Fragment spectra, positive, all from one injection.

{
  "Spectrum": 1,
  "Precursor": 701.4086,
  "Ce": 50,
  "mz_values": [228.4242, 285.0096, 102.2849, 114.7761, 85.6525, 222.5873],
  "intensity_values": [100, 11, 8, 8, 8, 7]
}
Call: Ion formula C42H63KO4P+; adduct and structure open. Another ion of the same compound would help confirm this. Some main peaks are unassigned, so the spectrum may be mixed. RT 0.7 min.

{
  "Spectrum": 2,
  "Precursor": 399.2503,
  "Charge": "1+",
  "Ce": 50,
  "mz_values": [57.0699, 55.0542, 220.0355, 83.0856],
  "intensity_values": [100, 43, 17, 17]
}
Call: [M+H]+ of C18H39O7P; best candidate, uncertain: Tri(butoxyethyl)phosphate, CCCCOCCOP(=O)(OCCOCCCC)OCCOCCCC. Estimated probability 0.63. RT 0.7 min.
Ranked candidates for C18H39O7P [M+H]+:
- 0.63 Tri(butoxyethyl)phosphate, CCCCOCCOP(=O)(OCCOCCCC)OCCOCCCC
- 0.16 tris[2-(2-methylpropoxy)ethyl] phosphate, CC(C)COCCOP(=O)(OCCOCC(C)C)OCCOCC(C)C
- 0.21 not listed

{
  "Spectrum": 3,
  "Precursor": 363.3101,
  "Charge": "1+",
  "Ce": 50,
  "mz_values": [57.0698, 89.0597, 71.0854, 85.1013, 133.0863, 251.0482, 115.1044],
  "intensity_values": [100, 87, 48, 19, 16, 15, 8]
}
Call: Fragments: 71.0854 C5H11+, 57.0698 C4H9+. Likely 3,6,9,12-Tetraoxatetracosan-1-ol, CCCCCCCCCCCCOCCOCCOCCOCCO or a close isomer (C20H42O5, [M+H]+). Likely class: Organooxygen compounds. Estimated probability 0.89. RT 0.7 min.
Ranked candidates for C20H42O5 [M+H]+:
- 0.89 3,6,9,12-Tetraoxatetracosan-1-ol, CCCCCCCCCCCCOCCOCCOCCOCCO
- 0.11 not listed

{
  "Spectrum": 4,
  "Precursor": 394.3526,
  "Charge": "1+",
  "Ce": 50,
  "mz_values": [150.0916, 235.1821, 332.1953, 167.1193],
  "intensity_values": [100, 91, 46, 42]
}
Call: Tentative composition C21H48NO5+. A better scan would help confirm this. Some main peaks are unassigned, so the spectrum may be mixed. RT 0.8 min.

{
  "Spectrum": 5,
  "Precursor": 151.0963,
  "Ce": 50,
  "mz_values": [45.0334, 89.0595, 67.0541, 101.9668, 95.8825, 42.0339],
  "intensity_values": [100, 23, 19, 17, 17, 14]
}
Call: Likely Triethylene glycol, OCCOCCOCCO (C6H14O4, [M+H]+). Estimated probability 0.75. RT 0.8 min.
Ranked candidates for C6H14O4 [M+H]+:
- 0.75 Triethylene glycol, OCCOCCOCCO
- 0.25 not listed

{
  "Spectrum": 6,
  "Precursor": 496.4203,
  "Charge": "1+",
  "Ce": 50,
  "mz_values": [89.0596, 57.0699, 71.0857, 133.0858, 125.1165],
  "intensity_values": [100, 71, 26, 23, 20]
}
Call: Ion C26H58NO7+, likely [M+NH4]+ of C26H54O7; structure open. Estimated probability 0.82. RT 0.8 min.
Ranked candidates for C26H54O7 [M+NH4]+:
- 0.44 3,6,9,12,15,18-Hexaoxadotriacontan-1-ol, CCCCCCCCCCCCCCOCCOCCOCCOCCOCCOCCO
- 0.04 CCCCCCCCCCOCCOCCOCCOCCOCCOCCOCCCC
- 0.52 not listed

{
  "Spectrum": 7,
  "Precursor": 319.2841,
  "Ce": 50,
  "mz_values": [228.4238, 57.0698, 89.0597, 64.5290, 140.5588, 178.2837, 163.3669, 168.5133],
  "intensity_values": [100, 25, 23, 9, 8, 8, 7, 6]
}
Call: Ion formula C18H39O4+; adduct and structure open. A better scan would help confirm this. Some main peaks are unassigned, so the spectrum may be mixed. RT 0.8 min.

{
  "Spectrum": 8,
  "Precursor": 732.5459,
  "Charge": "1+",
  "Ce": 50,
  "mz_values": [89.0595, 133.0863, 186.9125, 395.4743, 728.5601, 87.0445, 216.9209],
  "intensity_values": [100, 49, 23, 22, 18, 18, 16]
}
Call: Fragment formulas: 133.0863 C6H13O3+, 89.0595 C4H9O2+, 87.0445 C4H7O2+. Tentatively CCCCCCCCCCCCOCCOCCOCCOCCOCCOCCOCCOCCOCCOCCOCCOCCO or a related isomer (C36H74O13, [M+NH4]+). Estimated probability 0.55. RT 0.8 min.
Ranked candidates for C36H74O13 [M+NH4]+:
- 0.55 CCCCCCCCCCCCOCCOCCOCCOCCOCCOCCOCCOCCOCCOCCOCCOCCO
- 0.03 CCCCCCCCCCCCC(O)COCCOCCOCCOCCOCCOCCOCCOCCOCCOCCOCCO
- 0.42 not listed

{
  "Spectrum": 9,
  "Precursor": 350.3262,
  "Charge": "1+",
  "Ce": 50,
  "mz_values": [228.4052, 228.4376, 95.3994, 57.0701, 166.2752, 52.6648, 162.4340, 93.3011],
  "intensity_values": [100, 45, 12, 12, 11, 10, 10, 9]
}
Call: Tentative composition C19H44NO4+. Another ion of the same compound would help confirm this. Some main peaks are unassigned, so the spectrum may be mixed. RT 0.8 min.

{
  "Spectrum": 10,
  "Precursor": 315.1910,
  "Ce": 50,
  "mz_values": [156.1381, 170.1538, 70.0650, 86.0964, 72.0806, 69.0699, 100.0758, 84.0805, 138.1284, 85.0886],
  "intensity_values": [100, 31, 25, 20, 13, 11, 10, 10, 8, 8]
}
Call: Fragment formulas: 170.1538 C10H20NO+, 156.1381 C9H18NO+, 70.0650 C4H8N+. Ion C15H27N2O5+, likely [M+H]+ of C15H26N2O5; structure open. Estimated probability 0.88. The spectrum may be mixed. RT 0.8 min.

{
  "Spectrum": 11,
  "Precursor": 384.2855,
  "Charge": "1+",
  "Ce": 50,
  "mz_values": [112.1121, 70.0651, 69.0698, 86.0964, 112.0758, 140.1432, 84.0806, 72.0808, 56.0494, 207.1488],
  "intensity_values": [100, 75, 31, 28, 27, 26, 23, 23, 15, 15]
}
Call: Fragment formulas: 140.1432 C9H18N+, 112.1121 C7H14N+, 112.0758 C6H10NO+, 86.0964 C5H12N+, 70.0651 C4H8N+, 69.0698 C5H9+. Ion C20H38N3O4+, likely [M+H]+ of C20H37N3O4; structure open. Estimated probability 0.75. RT 0.8 min.

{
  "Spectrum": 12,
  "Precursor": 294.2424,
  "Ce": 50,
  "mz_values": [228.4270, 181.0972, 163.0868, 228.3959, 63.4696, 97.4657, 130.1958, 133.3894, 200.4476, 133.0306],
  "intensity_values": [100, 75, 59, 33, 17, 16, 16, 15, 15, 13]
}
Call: Tentative composition C18H32NO2+. Some main peaks are unassigned, so the spectrum may be mixed. RT 0.8 min.

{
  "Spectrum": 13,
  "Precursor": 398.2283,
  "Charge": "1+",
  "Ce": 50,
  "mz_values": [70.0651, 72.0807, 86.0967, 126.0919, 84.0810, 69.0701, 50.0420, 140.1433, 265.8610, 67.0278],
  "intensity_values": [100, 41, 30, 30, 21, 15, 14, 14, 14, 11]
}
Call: Tentative composition C19H32N3O6+. Another ion of the same compound would help confirm this. Estimated probability 0.57. RT 0.8 min.

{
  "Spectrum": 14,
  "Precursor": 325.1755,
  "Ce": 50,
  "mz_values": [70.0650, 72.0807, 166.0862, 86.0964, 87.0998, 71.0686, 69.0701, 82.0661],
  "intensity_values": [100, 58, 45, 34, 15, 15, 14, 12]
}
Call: Fragment formulas: 166.0862 C9H12NO2+, 86.0964 C5H12N+, 72.0807 C4H10N+, 70.0650 C4H8N+. Ion C16H25N2O5+, likely [M+H]+ of C16H24N2O5; structure open. Estimated probability 0.73. The spectrum may be mixed. RT 0.9 min.

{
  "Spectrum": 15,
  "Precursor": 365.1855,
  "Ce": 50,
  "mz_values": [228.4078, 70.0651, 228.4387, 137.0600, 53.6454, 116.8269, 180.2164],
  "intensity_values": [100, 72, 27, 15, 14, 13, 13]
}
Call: Fragment formulas: 137.0600 C8H9O2+, 70.0651 C4H8N+. Ion formula C22H25N2O3+; adduct and structure open. Some main peaks are unassigned, so the spectrum may be mixed. RT 0.9 min.

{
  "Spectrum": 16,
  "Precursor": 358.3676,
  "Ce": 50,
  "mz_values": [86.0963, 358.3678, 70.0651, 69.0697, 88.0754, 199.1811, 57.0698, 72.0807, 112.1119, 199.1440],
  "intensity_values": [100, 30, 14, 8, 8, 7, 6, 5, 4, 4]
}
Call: Ion formula C22H48NO2+; adduct and structure open. A better scan would help confirm this. Estimated probability 0.98. The spectrum may be mixed. RT 0.9 min.

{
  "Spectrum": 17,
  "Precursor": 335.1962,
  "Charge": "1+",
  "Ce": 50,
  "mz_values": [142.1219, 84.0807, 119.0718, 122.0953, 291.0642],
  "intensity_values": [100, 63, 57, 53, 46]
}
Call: Ion C18H27N2O4+, likely [M+H]+ of C18H26N2O4; structure open. Estimated probability 0.74. RT 0.9 min.

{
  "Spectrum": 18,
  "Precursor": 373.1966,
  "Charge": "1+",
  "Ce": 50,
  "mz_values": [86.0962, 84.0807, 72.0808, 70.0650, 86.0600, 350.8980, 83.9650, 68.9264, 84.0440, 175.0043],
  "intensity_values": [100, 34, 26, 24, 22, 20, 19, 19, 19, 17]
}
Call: Small ions: 86.0962 C5H12N+, 86.0600 C4H8NO+, 84.0807 C5H10N+, 72.0808 C4H10N+, 70.0650 C4H8N+. Tentative formulas, best first: C17H29N2O7+ 0.36. RT 0.9 min.

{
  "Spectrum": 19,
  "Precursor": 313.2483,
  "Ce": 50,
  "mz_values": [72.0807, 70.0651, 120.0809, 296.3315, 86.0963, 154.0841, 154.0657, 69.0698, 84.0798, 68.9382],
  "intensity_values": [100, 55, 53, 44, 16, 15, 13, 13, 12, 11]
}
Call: Ion formula C17H33N2O3+; adduct and structure open. Likely class: Carboxylic acids and derivatives. A better scan would help confirm this. Estimated probability 0.91. The spectrum may be mixed. RT 0.9 min.

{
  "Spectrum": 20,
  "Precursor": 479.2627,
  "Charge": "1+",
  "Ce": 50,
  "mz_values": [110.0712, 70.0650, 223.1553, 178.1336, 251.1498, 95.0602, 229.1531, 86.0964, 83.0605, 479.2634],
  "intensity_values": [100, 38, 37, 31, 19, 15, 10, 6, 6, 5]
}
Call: Ion C22H40KN4O5+, likely [M+K]+ of C22H40N4O5; structure open. Another ion of the same compound would help confirm this. Estimated probability 0.83. RT 0.9 min.

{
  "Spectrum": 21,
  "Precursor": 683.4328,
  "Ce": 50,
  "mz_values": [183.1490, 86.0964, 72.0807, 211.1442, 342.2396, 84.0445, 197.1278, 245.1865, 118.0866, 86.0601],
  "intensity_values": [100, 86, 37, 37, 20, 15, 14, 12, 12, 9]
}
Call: Ion C33H59N6O9+, likely [M+H]+ of C33H58N6O9; structure open. Estimated probability 0.79. The spectrum may be mixed. RT 1.0 min.

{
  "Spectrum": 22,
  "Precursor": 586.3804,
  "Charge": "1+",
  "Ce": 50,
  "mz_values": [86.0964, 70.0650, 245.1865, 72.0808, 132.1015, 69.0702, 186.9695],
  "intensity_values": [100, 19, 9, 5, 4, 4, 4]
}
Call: Fragment formulas: 245.1865 C12H25N2O3+, 86.0964 C5H12N+, 72.0808 C4H10N+, 70.0650 C4H8N+. Tentative composition C28H52N5O8+. Estimated probability 0.63. RT 1.0 min.

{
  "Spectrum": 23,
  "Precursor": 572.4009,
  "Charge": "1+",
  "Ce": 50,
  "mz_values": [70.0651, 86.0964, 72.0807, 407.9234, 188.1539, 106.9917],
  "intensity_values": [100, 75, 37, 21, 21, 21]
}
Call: Small ions: 86.0964 C5H12N+, 72.0807 C4H10N+, 70.0651 C4H8N+. RT 1.1 min.

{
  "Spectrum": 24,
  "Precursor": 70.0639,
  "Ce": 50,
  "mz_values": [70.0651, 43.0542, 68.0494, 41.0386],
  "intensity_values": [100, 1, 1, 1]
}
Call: Tentative composition C4H8N+. Estimated probability 0.88. RT 1.1 min.

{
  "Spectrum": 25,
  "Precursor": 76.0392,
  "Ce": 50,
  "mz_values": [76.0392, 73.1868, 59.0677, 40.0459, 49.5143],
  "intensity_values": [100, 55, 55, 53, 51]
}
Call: Tentative composition C2H6NO2+. A better scan would help confirm this. Some main peaks are unassigned, so the spectrum may be mixed. RT 1.3 min.

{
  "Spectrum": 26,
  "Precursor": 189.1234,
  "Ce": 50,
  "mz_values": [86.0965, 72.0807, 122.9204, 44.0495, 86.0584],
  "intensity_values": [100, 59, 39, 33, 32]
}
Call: Fragments: 86.0965 C5H12N+, 72.0807 C4H10N+. Ion C8H17N2O3+, likely [M+H]+ of C8H16N2O3; structure open. Estimated probability 0.83. The spectrum may be mixed. RT 1.4 min.
Ranked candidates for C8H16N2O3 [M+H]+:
- 0.26 Gly-Ile, CCC(C)C(NC(=O)CN)C(=O)O
- 0.74 not listed

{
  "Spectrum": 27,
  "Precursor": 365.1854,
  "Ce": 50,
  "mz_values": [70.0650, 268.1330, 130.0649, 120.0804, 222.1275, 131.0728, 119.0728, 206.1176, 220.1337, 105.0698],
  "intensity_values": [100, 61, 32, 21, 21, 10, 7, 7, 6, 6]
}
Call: Ion C22H25N2O3+, likely [M+H]+ of C22H24N2O3; structure open. Estimated probability 0.76. RT 1.5 min.

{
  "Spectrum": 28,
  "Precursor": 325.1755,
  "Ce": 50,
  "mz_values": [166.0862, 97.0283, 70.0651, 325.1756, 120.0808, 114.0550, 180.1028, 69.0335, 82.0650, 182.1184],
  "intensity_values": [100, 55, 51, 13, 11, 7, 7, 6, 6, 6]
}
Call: Peaks explained: 166.0862 C9H12NO2+, 97.0283 C5H5O2+. Ion C16H25N2O5+, likely [M+H]+ of C16H24N2O5; structure open. Estimated probability 0.76. RT 1.5 min.

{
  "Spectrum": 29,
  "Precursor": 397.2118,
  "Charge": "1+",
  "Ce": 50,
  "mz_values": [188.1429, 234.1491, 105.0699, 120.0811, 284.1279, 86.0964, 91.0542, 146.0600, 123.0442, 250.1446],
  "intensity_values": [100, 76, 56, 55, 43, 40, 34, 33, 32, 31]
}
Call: Tentative composition C23H29N2O4+. Estimated probability 0.64. RT 1.6 min.

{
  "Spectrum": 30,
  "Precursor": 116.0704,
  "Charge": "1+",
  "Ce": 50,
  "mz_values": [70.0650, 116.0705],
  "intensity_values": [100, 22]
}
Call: Precursor loses CH2O2 to 70.0650. Ion C5H10NO2+, likely [M+H]+ of C5H9NO2; structure open. A better scan would help confirm this. Estimated probability 0.78. RT 1.6 min.
Ranked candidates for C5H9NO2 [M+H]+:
- 0.33 Proline, O=C(O)C1CCCN1
- 0.67 not listed

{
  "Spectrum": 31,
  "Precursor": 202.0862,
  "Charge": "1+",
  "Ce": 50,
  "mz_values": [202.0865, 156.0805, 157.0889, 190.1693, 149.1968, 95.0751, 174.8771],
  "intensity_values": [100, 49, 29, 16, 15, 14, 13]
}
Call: Precursor loses CH2O2 to 156.0805. Tentative composition C12H12NO2+. Estimated probability 0.86. RT 1.6 min.

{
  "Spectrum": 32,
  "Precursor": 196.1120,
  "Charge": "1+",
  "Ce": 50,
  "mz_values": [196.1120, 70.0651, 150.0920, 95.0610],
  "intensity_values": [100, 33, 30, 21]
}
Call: Ion formula C14H14N+; adduct and structure open. A better scan would help confirm this. RT 1.6 min.

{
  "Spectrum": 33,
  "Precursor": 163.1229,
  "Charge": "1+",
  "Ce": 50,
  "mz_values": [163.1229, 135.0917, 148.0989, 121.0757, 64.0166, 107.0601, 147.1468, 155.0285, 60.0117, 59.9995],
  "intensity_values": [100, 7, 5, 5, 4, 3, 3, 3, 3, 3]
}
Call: Precursor loses C2H4 to 135.0917, C3H6 to 121.0757, C4H8 to 107.0601. Fragment formulas: 135.0917 C8H11N2+, 121.0757 C7H9N2+, 107.0601 C6H7N2+. Tentative composition C10H15N2+. Estimated probability 0.87. RT 1.6 min.

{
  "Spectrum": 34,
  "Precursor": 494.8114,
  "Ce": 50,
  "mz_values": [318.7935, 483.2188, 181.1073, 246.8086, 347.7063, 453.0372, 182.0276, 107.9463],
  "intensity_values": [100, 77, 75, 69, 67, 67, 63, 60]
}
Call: Reads as inorganic or metal-containing ion. A better scan would help confirm this. Estimated probability 0.78. RT 1.6 min.

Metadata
Species: Escherichia coli
Instrument: Thermo Orbitrap Exploris 240
Sample: material: culture supernatant; strain: clinical isolate; dose: 4x MIC; time: 2 h; timepoint: 2h; sample source: E coli bacteria medium supernatant
Data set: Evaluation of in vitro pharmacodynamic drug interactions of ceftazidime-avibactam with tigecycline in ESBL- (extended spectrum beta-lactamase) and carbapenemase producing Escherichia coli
